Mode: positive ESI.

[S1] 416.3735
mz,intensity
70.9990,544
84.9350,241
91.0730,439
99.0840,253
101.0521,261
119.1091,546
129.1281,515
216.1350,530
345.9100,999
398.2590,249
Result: Tentative composition C24H50NO4+. Some main peaks are unassigned, so the spectrum may be mixed. It comes off at 58.9 min.

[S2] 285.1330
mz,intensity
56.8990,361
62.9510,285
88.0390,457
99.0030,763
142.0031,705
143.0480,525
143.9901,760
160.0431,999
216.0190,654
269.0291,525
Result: No annotation. It comes off at 59.1 min.

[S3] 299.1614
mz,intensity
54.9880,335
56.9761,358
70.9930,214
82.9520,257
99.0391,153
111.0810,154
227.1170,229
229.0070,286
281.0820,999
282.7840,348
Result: Tentative composition C17H24NaO3+. Another ion of the same compound would help confirm this. It comes off at 59.0 min.

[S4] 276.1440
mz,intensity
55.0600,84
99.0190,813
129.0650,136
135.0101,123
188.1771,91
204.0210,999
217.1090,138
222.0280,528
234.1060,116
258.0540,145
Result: No confident match or formula. It comes off at 59.1 min.

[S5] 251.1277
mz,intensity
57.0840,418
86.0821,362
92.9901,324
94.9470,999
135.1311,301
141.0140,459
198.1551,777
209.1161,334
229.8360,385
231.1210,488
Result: Ion formula C14H19O4+; adduct and structure open. This scan alone may not settle the call. Some main peaks are unassigned, so the spectrum may be mixed. It comes off at 59.0 min.

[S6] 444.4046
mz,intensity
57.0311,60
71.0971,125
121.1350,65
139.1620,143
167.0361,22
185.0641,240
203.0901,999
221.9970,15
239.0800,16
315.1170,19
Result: Tentative composition C26H54NO4+. Some main peaks are unassigned, so the spectrum may be mixed. It comes off at 59.1 min.

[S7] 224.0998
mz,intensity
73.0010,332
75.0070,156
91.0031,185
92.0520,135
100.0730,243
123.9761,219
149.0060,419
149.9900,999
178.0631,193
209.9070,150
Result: Unassigned. It comes off at 58.9 min.

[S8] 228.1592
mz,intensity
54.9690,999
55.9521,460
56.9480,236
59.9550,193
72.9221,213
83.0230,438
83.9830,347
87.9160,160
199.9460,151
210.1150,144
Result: Tentative composition C12H22NO3+. Another ion of the same compound would help confirm this. Some main peaks are unassigned, so the spectrum may be mixed. It comes off at 59.1 min.

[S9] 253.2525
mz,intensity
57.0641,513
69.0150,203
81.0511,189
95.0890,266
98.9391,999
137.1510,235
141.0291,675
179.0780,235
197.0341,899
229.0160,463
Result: Not annotated. It comes off at 59.2 min.

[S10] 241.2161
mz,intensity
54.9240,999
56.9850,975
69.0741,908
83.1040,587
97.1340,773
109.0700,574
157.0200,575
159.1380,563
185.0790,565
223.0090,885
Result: Tentative composition C15H29O2+. Some main peaks are unassigned, so the spectrum may be mixed. It comes off at 59.0 min.

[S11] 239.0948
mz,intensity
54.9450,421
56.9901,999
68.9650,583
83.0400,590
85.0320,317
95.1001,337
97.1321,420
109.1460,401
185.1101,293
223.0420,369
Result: Tentative composition C9H19O5S+. Some main peaks are unassigned, so the spectrum may be mixed. It comes off at 58.9 min.

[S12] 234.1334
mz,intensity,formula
56.9971,999,C2HO2+
80.9980,39,
83.0741,36,
101.0310,43,
109.0900,35,
123.0360,75,
179.1180,876,
189.1140,29,
207.0771,30,
217.0870,48,
Result: Tentative composition C10H20NO5+. Confidence 0.85. It comes off at 59.1 min.

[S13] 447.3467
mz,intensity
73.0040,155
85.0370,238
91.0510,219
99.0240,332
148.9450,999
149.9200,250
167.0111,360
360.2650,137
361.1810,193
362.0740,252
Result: Tentative composition C28H47O4+. Some main peaks are unassigned, so the spectrum may be mixed. It comes off at 59.1 min.

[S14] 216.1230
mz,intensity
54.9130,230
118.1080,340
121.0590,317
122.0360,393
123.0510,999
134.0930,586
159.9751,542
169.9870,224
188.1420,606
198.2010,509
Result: Tentative composition C10H18NO4+. Some main peaks are unassigned, so the spectrum may be mixed. It comes off at 59.1 min.

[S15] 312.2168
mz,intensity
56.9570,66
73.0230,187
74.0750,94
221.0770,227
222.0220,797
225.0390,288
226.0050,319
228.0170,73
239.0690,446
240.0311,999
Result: Tentative composition C17H30NO4+. Some main peaks are unassigned, so the spectrum may be mixed. It comes off at 59.1 min.

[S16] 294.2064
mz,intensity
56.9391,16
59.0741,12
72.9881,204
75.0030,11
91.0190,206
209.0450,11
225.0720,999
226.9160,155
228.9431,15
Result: Tentative composition C17H28NO3+. Some main peaks are unassigned, so the spectrum may be mixed. It comes off at 59.0 min.

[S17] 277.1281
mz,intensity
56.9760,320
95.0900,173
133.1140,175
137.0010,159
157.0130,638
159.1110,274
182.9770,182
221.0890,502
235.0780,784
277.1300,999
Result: No annotation. It comes off at 58.9 min.

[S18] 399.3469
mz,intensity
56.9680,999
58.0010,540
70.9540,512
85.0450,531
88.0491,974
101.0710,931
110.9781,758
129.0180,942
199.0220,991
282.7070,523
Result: Tentative composition C24H47O4+. This scan alone may not settle the call. Some main peaks are unassigned, so the spectrum may be mixed. It comes off at 58.9 min.

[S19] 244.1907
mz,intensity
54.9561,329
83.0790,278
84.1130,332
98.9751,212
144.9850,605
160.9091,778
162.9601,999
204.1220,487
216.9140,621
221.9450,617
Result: Tentative composition C13H26NO3+. Some main peaks are unassigned, so the spectrum may be mixed. It comes off at 59.1 min.

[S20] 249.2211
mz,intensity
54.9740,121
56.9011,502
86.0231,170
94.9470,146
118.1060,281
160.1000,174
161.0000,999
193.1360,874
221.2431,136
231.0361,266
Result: Unassigned. It comes off at 59.1 min.

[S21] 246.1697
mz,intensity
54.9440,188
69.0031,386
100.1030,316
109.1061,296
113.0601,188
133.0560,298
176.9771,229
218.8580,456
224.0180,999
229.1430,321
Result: Tentative composition C12H24NO4+. Some main peaks are unassigned, so the spectrum may be mixed. It comes off at 59.1 min.

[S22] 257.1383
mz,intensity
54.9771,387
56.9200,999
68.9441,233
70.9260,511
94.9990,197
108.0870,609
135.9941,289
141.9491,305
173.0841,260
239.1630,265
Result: No annotation. It comes off at 59.0 min.

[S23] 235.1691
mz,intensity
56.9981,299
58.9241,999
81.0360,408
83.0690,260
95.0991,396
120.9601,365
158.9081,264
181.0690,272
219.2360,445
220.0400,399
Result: Tentative composition C15H23O2+. Some main peaks are unassigned, so the spectrum may be mixed. It comes off at 59.1 min.

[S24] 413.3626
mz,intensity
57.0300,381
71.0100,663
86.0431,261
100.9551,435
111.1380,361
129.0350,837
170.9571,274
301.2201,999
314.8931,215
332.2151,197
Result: No confident match or formula. It comes off at 59.2 min.

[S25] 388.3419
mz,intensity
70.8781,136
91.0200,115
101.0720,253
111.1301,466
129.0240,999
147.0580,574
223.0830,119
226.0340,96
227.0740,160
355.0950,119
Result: Tentative composition C22H46NO4+. This scan alone may not settle the call. Some main peaks are unassigned, so the spectrum may be mixed. It comes off at 59.0 min.

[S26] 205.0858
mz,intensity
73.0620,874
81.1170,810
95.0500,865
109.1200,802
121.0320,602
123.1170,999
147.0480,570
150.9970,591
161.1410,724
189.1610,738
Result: Not annotated. It comes off at 58.9 min.

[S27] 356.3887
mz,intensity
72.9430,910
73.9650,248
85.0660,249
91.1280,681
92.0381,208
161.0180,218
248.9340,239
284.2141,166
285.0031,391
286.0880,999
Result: Unknown. It comes off at 59.2 min.

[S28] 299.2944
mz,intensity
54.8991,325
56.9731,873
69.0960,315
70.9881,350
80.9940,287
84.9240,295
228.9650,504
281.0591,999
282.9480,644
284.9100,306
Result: Tentative composition C19H39O2+. It comes off at 59.0 min.

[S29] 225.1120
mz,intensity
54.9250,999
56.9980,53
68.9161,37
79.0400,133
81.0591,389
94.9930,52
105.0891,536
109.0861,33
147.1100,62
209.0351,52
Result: Ion formula C12H17O4+; adduct and structure open. This scan alone may not settle the call. It comes off at 59.0 min.

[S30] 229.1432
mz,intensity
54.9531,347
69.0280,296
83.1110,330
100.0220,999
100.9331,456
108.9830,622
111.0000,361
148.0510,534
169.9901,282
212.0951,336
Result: Tentative composition C12H21O4+. This scan alone may not settle the call. Some main peaks are unassigned, so the spectrum may be mixed. It comes off at 59.1 min.

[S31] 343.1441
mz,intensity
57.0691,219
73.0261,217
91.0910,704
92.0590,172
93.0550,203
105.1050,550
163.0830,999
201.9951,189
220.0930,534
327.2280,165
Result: Unassigned. It comes off at 59.0 min.

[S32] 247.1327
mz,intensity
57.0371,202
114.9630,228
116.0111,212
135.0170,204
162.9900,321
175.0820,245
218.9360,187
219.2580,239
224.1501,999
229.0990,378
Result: No annotation. It comes off at 59.0 min.

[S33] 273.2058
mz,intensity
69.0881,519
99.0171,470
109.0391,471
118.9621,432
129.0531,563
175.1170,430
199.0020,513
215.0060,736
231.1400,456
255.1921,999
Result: Unknown. It comes off at 59.0 min.

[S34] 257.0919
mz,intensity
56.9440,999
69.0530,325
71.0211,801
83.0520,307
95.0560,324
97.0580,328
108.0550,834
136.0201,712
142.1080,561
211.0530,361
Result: No confident match or formula. It comes off at 59.1 min.

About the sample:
Sample origin: Homo sapiens
Instrument: Orbitrap Eclipse
Preparation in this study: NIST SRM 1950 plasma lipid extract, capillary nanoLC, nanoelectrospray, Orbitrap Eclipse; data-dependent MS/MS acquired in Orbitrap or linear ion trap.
Method: MS/MS in quadrupole linear ion trap
Material: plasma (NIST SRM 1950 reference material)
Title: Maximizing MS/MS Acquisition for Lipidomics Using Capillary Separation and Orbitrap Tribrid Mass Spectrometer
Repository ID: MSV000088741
